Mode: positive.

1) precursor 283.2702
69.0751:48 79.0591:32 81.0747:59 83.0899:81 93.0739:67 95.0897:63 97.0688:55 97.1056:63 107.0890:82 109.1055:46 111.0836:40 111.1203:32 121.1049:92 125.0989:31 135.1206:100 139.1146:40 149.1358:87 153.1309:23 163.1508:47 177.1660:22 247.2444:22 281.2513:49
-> Unassigned. Elutes at 437 s.

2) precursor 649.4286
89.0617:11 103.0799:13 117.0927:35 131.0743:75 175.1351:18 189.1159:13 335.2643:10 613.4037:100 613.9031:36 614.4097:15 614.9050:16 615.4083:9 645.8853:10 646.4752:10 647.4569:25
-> No annotation. Elutes at 463 s.

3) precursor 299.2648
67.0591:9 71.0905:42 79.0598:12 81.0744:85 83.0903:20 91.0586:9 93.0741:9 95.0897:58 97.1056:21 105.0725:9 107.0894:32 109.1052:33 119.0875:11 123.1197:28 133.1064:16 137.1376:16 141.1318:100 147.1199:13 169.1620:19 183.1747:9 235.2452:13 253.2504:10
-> Not annotated. Elutes at 449 s.

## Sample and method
Sample origin: Mus musculus
Instrument: impact
Study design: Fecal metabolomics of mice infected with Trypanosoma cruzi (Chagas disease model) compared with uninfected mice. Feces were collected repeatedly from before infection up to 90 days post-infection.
Treatment: Trypanosoma cruzi infection (CL+Luc)
Time: day 3 post-infection
Latitude and longitude as deposited: 32.84 N, 117.26 W
Health: Chagas disease (infected)
Method: LC-MS C18 positive ESI, maXis Impact
Material: feces
Extract: 50% methanol
Infection phase: post
